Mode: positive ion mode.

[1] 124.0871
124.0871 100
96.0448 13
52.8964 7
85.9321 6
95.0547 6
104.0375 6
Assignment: Tentative composition C6H10N3+. Retention time: 8.6 min.

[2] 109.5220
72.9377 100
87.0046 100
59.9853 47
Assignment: Likely inorganic or metal-containing ion. A better scan would help confirm this. Retention time: 9.0 min.

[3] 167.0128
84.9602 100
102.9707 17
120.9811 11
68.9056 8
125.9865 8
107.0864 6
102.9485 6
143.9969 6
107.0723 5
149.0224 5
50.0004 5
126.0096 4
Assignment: Likely inorganic or metal-containing ion. Retention time: 8.9 min.

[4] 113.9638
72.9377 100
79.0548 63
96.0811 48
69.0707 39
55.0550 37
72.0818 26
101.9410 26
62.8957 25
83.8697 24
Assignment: Reads as iron adduct ion (FeC2H4NO+). A better scan would help confirm this. Retention time: 8.6 min.

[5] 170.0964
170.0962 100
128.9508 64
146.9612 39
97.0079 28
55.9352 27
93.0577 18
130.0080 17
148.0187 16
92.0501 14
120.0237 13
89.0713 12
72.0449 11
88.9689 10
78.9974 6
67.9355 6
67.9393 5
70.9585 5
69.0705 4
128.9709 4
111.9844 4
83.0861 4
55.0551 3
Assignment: Tentative composition C12H12N+. Some main peaks are unassigned, so the spectrum may be mixed. Retention time: 8.7 min.

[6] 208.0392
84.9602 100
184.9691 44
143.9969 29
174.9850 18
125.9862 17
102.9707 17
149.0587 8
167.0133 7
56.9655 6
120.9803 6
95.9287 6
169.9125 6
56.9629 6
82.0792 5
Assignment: Reads as calcium adduct ion (CaC7H10N3O2+). Retention time: 8.5 min.

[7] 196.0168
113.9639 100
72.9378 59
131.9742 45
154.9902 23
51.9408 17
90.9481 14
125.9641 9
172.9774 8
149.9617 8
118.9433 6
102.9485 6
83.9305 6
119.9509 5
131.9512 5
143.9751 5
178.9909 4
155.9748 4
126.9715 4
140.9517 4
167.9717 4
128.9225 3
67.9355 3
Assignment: Likely inorganic or metal-containing ion. Retention time: 8.6 min.

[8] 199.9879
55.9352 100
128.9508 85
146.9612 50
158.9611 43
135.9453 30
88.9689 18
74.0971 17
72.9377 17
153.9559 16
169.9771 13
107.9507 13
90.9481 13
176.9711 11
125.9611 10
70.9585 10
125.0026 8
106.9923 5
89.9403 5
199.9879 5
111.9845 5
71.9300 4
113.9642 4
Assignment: Likely inorganic or metal-containing ion. Retention time: 8.9 min.

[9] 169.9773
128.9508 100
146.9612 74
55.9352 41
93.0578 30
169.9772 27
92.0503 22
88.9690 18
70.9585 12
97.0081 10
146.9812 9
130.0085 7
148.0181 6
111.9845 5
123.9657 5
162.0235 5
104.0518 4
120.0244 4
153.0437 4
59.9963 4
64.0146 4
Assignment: Likely inorganic or metal-containing ion. Retention time: 8.8 min.

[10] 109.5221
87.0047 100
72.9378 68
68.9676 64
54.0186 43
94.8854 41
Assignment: Likely inorganic or metal-containing ion. Retention time: 8.5 min.

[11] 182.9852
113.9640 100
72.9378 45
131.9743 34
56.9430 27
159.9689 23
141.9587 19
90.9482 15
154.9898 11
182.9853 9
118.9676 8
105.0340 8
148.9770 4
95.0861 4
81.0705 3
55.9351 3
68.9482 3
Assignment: Likely inorganic or metal-containing ion. Retention time: 8.8 min.

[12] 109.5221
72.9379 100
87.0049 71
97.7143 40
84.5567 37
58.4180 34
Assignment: Likely inorganic or metal-containing ion. A better scan would help confirm this. Retention time: 8.8 min.

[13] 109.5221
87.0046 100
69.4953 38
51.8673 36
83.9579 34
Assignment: Likely inorganic or metal-containing ion. A better scan would help confirm this. Retention time: 8.4 min.

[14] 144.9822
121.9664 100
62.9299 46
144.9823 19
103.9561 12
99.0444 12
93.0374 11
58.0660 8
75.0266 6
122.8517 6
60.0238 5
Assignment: Likely inorganic or metal-containing ion. A better scan would help confirm this. Retention time: 8.6 min.

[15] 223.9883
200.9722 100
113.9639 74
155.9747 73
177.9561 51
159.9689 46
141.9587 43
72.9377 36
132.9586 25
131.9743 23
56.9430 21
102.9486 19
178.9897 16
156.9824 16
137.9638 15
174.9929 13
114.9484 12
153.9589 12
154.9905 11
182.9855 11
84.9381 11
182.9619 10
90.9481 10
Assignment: Likely inorganic or metal-containing ion. Retention time: 8.6 min.

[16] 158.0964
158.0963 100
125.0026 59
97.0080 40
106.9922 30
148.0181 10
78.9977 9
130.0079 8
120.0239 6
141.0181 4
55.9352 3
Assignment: Tentative composition C11H12N+. May be an in-source fragment. Some main peaks are unassigned, so the spectrum may be mixed. Retention time: 8.4 min.

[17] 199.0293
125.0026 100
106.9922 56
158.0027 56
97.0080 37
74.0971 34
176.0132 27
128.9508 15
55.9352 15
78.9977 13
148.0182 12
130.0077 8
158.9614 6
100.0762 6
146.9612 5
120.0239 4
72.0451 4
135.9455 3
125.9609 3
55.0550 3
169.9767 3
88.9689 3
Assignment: No annotation. Retention time: 8.7 min.

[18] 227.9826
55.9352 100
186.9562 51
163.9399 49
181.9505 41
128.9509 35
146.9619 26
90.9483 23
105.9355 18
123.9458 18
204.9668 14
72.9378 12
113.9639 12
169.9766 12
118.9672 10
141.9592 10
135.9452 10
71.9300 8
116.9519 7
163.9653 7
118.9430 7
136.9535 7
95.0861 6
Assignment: Likely inorganic or metal-containing ion. Retention time: 8.5 min.

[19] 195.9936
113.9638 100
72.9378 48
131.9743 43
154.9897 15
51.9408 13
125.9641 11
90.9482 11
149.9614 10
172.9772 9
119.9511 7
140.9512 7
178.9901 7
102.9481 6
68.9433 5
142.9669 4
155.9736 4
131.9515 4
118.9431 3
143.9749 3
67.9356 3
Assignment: Likely inorganic or metal-containing ion. Retention time: 8.8 min.

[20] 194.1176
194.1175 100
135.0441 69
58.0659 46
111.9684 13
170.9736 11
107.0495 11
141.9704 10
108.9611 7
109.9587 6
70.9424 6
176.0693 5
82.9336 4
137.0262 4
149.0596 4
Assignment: Tentative composition C11H16NO2+. This spectrum alone may not be enough to confirm it. Retention time: 8.8 min.
Peaks: 194.1175: C11H16NO2+ (precursor) | 149.0596: C9H9O2+ loss of C2H7N | 135.0441: C8H7O2+ loss of C3H9N | 107.0495: C7H7O+ loss of C4H9NO | 58.0659: C3H8N+
Structure candidates for C11H15NO2 [M+H]+, most likely first: 19% Butyl 4-aminobenzoate, CCCCOC(=O)c1ccc(N)cc1 | 81% other

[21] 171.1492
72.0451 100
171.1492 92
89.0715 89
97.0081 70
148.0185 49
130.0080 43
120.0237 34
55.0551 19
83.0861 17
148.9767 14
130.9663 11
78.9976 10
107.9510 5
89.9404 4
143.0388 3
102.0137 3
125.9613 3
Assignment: Likely formula C9H18N2O ([M+H]+, ion C9H19N2O+). Retention time: 8.6 min.

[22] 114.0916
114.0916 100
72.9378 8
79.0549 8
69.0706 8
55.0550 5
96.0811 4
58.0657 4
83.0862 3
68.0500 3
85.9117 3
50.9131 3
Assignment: Likely formula C6H11NO ([M+H]+, ion C6H12NO+). Retention time: 8.8 min.
Peaks: 114.0916: C6H12NO+ (precursor) | 96.0811: C6H10N+ loss of H2O | 79.0549: C6H7+ loss of H2O + NH3 | 69.0706: C5H9+ loss of CH3NO | 68.0500: C4H6N+ loss of C2H6O | 58.0657: C3H8N+ loss of C3H4O | 55.0550: C4H7+ loss of C2H5NO
Structure candidates, most likely first: 6% Caprolactam, OC1=NCCCCC1 as [M+H]+ | 4% Aminocaproic acid, NCCCCCC(=O)O as [M+H-H2O]+ | 4% Leucine, CC(C)CC(N)C(=O)O as [M+H-H2O]+ | 3% 3-iminohexan-2-one, CCCC(=N)C(C)=O as [M+H]+ | 83% other

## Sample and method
Mass spectrometer: Q Exactive
Run type: blank
Method: C18 positive, Q Exactive Plus
Title: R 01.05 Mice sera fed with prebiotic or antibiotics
Keywords: C57Bl/6, Mice, plasma
Repository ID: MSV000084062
